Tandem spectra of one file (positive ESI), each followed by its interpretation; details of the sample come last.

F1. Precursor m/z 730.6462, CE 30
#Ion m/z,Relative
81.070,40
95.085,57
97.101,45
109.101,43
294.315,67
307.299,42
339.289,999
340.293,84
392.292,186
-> Low-mass fragments fit 95.085 C7H11+. Tentative formulas, best first: C43H89NO5P+, score 0.20. The spectrum may be mixed. tR 994 s.

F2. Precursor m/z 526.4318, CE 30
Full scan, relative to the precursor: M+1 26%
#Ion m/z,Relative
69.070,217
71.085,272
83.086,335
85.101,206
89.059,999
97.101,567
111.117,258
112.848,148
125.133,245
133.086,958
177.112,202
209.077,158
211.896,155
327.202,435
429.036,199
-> Likely formula C27H56O8 ([M+NH4]+, ion C27H60NO8+). This scan alone may not settle the call. tR 994 s.
Candidates for C27H56O8 [M+NH4]+, with the chance of each: CCCCCCCCCCCCCOCCOCCOCCOCCOCCOCCOCCO, p=16% | CC(C)CCCCCCCCCCOCCOCCOCCOCCOCCOCCOCCO, p=12% | not listed, p=72%

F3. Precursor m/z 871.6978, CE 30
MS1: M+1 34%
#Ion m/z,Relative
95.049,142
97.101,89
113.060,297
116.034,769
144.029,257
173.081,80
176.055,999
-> Low-mass fragments fit 173.081 C9H9N4+, 116.034 C4H6NO3+, 113.060 C6H9O2+, 97.101 C7H13+, 95.049 C6H7O+. tR 994 s.

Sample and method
MS platform: Thermo Orbitrap ID-X Tribrid
Study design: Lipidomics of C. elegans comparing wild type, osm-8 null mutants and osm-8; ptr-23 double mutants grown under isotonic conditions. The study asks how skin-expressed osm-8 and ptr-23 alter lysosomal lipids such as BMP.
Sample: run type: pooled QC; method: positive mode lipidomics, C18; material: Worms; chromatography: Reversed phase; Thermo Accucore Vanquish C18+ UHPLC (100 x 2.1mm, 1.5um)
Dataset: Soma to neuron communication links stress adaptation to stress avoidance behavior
